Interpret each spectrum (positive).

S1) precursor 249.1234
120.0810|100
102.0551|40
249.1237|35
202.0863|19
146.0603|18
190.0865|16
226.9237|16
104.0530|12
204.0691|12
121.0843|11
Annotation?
Neutral losses: C5H7NO3 to 120.0810. Tentative composition C13H17N2O3+. Elutes at 1.4 min.
Possible structures for C13H16N2O3 [M+H]+ (probability): NC(Cc1ccccc1)C(=O)N1CCC1C(=O)O: 11%; not listed: 89%

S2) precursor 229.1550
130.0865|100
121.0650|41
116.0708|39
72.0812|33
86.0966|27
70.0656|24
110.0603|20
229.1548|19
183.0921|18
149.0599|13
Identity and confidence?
C11H21N2O3+; most likely C11H20N2O3 as [M+H]+. No structure assigned. A better scan would help confirm this. Elutes at 1.4 min.

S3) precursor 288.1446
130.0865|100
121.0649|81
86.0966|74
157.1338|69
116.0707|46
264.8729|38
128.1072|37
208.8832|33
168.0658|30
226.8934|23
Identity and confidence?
Tentative composition C13H22NO6+. Elutes at 1.7 min.

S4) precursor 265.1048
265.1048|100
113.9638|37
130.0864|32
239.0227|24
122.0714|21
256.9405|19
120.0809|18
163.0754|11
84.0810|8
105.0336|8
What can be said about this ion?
Fragments with one fitting formula: 130.0864 C6H12NO2+, 122.0714 C6H8N3+, 120.0809 C8H10N+. Elutes at 1.5 min.

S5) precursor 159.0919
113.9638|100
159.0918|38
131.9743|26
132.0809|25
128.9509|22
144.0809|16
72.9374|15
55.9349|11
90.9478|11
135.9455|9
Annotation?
Neutral losses: HCN to 132.0809. Tentative composition C10H11N2+. Much of the strong signal is not assigned to this ion. Elutes at 1.0 min.

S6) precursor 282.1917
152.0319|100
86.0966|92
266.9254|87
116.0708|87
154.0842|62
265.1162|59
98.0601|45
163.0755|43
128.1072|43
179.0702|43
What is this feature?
Tentative composition C12H28NO6+. Another ion of the same compound would help confirm this. Elutes at 1.1 min.

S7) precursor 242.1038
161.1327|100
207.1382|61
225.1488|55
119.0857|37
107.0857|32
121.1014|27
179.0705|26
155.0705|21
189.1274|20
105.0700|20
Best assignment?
Fragments with one fitting formula: 155.0705 C8H11O3+, 119.0857 C9H11+, 107.0857 C8H11+. Elutes at 1.7 min.

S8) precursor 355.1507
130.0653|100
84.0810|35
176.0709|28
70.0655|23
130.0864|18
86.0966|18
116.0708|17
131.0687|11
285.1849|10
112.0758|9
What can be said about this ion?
C16H23N2O7+; most likely C16H19NO7 as [M+NH4]+. No structure assigned. Class: Indoles and derivatives. Elutes at 2.1 min.
Possible structures for C16H19NO7 [M+NH4]+ (probability): 1-DL-(Indole-3-acetyl)-myo-inositol, O=C(Cc1c[nH]c2ccccc12)OC1C(O)C(O)C(O)C(O)C1O: 35%; (2,3,4,5,6-pentahydroxycyclohexyl) 2-(1H-indol-2-yl)acetate, O=C(Cc1cc2ccccc2[nH]1)OC1C(O)C(O)C(O)C(O)C1O: 3%; not listed: 62%

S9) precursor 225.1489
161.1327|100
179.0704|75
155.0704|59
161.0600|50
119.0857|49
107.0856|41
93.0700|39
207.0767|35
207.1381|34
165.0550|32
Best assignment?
Neutral losses: H2O to 207.1381, CH2O2 + H2O to 161.1327. C13H21O3+; most likely C13H20O3 as [M+H]+. No structure assigned. Elutes at 1.7 min.

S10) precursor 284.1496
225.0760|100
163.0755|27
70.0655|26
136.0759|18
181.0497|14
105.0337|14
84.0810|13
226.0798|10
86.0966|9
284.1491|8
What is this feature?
Neutral losses: C3H9N to 225.0760. Fragment formulas: 225.0760 C11H13O5+, 163.0755 C10H11O2+, 70.0655 C4H8N+. C14H22NO5+; most likely C14H22NO5 as [M]+. No structure assigned. Elutes at 1.2 min.
Possible structures for C14H22NO5 [M]+ (probability): COc1cc(C(=O)OCC[N+](C)(C)C)cc(OC)c1O (in silico): 21%; not listed: 79%

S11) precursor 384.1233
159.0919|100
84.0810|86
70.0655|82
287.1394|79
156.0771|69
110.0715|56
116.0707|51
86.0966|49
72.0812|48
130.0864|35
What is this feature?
C16H22N3O6S+; most likely C16H21N3O6S as [M+H]+. No structure assigned. Class: Carboxylic acids and derivatives. A better scan would help confirm this. Elutes at 2.1 min.
Possible structures for C16H21N3O6S [M+H]+ (probability): CC(C)C(N)C(=O)NC(Cc1cn(S(=O)(=O)O)c2ccccc12)C(=O)O (in silico): 11%; not listed: 89%

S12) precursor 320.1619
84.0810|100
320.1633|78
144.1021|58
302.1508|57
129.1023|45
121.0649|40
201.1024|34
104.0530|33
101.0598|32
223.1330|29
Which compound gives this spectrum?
Neutral losses: H2O to 302.1508. Fragments with one fitting formula: 144.1021 C7H14NO2+, 129.1023 C6H13N2O+, 84.0810 C5H10N+. Elutes at 1.1 min.

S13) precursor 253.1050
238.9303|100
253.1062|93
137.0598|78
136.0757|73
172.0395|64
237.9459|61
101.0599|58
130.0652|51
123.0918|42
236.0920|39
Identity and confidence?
Fragments with one fitting formula: 136.0757 C8H10NO+, 130.0652 C9H8N+, 101.0599 C5H9O2+. Elutes at 1.4 min.

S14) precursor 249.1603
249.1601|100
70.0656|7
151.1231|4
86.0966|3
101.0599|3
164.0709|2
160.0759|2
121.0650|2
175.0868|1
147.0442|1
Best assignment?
Fragments with one fitting formula: 151.1231 C9H15N2+, 86.0966 C5H12N+, 70.0656 C4H8N+. Formula candidates: C14H21N2O2+ (score 0.55, explains 92%). The first would be C14H20N2O2 as [M+H]+. Elutes at 2.0 min.

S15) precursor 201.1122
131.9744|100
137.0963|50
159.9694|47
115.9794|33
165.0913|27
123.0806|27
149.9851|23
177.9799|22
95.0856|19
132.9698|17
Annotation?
Neutral losses: 2 H2O to 165.0913, CH2O2 + H2O to 137.0963. C10H17O4+; most likely C10H16O4 as [M+H]+. No structure assigned. Much of the strong signal is not assigned to this ion. Elutes at 1.6 min.

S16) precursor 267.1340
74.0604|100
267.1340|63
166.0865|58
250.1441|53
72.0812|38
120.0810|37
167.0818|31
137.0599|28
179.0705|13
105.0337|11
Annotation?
[M+H]+ of C13H18N2O4; a weak lead is H-Thr-Phe-OH, CC(O)C(N)C(=O)NC(Cc1ccccc1)C(=O)O or something close to it. Elutes at 1.0 min.
Possible structures for C13H18N2O4 [M+H]+ (probability): H-Thr-Phe-OH, CC(O)C(N)C(=O)NC(Cc1ccccc1)C(=O)O: 58%; not listed: 42%

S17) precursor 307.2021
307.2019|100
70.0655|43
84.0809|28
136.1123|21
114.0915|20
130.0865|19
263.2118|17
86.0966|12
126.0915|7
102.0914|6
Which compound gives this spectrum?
Neutral losses: CO2 to 263.2118. Fragment formulas: 84.0809 C5H10N+, 70.0655 C4H8N+. Tentative composition C17H27N2O3+. Elutes at 1.4 min.
Possible structures for C17H26N2O3 [M+H]+ (probability): CC(=O)NC(CCCCNCCCc1ccccc1)C(=O)O (in silico): 12%; 6-amino-2-[4-(4-methylphenyl)butanoylamino]hexanoic acid, Cc1ccc(CCCC(=O)NC(CCCCN)C(=O)O)cc1: 3%; not listed: 85%

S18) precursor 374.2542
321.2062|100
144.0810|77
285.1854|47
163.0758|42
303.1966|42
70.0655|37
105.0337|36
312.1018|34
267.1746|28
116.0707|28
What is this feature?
Formula candidates: C19H36NO6+ (score 0.54, explains 74%). Under C19H36NO6+: assigned ions: 321.2062 C19H29O4+, 144.0810 C10H10N+. Elutes at 1.4 min.

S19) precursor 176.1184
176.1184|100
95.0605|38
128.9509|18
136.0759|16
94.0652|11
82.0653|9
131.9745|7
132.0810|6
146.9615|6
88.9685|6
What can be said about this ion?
C10H14N3+; most likely C10H13N3 as [M+H]+. No structure assigned. Elutes at 1.2 min.

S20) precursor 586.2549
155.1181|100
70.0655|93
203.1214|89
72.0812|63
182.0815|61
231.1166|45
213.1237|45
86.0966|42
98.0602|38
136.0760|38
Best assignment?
Fragments with one fitting formula: 155.1181 C8H15N2O+, 72.0812 C4H10N+, 70.0655 C4H8N+. Formula candidates: C25H40N5O9S+ (score 0.66, explains 96%). The first would be C25H39N5O9S as [M+H]+. Elutes at 2.0 min.

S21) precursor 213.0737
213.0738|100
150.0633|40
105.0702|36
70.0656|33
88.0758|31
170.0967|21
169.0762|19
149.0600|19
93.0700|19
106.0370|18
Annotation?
Fragments with one fitting formula: 70.0656 C4H8N+. Elutes at 2.0 min.

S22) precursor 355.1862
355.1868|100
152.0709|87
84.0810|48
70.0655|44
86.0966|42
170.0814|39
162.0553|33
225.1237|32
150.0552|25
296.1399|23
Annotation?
Fragments with one fitting formula: 152.0709 C8H10NO2+, 84.0810 C5H10N+, 70.0655 C4H8N+. Formula candidates: C17H27N2O6+ (score 0.35, explains 95%). Elutes at 0.9 min.

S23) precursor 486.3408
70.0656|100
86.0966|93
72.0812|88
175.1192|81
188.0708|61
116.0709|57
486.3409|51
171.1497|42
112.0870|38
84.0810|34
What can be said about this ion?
Fragments with one fitting formula: 86.0966 C5H12N+, 72.0812 C4H10N+, 70.0656 C4H8N+. Elutes at 1.0 min.

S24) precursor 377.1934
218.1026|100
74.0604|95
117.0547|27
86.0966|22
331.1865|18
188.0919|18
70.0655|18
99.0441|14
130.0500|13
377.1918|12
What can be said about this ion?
C16H29N2O8+; most likely C16H28N2O8 as [M+H]+. No structure assigned. Elutes at 1.7 min.

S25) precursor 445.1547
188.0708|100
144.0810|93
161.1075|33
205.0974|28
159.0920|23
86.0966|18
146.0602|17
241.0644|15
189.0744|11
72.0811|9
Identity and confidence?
Fragments with one fitting formula: 161.1075 C10H13N2+, 159.0920 C10H11N2+, 144.0810 C10H10N+. Formula candidates: C21H25N4O5S+ (score 0.70, explains 96%); C29H21N2O3+ (score 0.27, explains 87%). The first would be C21H24N4O5S as [M+H]+. Elutes at 1.0 min.

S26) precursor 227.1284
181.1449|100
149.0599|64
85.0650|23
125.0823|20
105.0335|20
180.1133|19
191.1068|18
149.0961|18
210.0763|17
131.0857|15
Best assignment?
Neutral losses: 2 H2O to 191.1068. Fragments with one fitting formula: 149.0961 C10H13O+, 125.0823 C5H9N4+, 85.0650 C5H9O+. Elutes at 1.5 min.

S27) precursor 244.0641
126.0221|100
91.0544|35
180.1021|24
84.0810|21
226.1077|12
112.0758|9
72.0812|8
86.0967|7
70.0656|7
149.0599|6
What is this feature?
Tentatively phenylacetyltaurine, O=C(Cc1ccccc1)NCCS(=O)(=O)O (C10H13NO4S, [M+H]+). Elutes at 1.3 min.
Possible structures for C10H13NO4S [M+H]+ (probability): phenylacetyltaurine, O=C(Cc1ccccc1)NCCS(=O)(=O)O: 60%; not listed: 40%

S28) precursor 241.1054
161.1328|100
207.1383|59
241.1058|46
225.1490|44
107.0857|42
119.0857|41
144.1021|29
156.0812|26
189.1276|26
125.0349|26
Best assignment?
Fragments with one fitting formula: 119.0857 C9H11+, 107.0857 C8H11+. Elutes at 2.0 min.

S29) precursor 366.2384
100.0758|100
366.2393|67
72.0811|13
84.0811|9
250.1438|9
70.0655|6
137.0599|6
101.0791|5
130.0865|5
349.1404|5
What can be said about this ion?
Peaks explained: 100.0758 C5H10NO+, 84.0811 C5H10N+, 72.0811 C4H10N+. C19H32N3O4+; most likely C19H31N3O4 as [M+H]+. No structure assigned. Elutes at 1.8 min.
Possible structures for C19H31N3O4 [M+H]+ (probability): COc1cc(CCC(=O)NCCCCNCCCNC(C)=O)ccc1O (in silico): 19%; not listed: 81%

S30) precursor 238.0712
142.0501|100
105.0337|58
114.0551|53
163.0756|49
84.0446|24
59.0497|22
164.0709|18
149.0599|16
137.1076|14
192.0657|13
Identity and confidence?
Neutral losses: CH2O2 to 192.0657, C2H2O3 to 164.0709. [M+H]+ of C11H11NO5, probably O=C(CN1C(=O)CCC1C(=O)O)c1ccco1. Elutes at 1.0 min.
Possible structures for C11H11NO5 [M+H]+ (probability): O=C(CN1C(=O)CCC1C(=O)O)c1ccco1: 74%; not listed: 26%

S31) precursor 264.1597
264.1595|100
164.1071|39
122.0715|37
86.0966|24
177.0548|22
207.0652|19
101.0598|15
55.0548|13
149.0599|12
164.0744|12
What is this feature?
Tentative composition C15H22NO3+. The call may need more than this one scan. Elutes at 1.1 min.

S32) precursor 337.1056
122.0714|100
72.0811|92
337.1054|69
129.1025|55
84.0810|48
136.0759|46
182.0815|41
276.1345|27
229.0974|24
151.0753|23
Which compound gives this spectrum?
Fragments with one fitting formula: 129.1025 C6H13N2O+, 122.0714 C6H8N3+, 72.0811 C4H10N+. Elutes at 1.1 min.

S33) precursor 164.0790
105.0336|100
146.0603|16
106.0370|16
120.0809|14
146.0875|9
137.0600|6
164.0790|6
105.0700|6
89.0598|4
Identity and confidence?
No confident match or formula. Elutes at 1.4 min.

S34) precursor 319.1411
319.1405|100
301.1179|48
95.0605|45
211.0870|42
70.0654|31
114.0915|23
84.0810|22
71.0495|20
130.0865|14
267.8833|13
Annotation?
Tentative composition C15H19N4O4+. A better scan would help confirm this. Elutes at 1.6 min.

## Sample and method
Species: Mus musculus
MS platform: Q Exactive
This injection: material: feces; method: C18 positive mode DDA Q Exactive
Dataset: Maternal Infant Mouse Antibiotics
Tags: antibiotics, milk
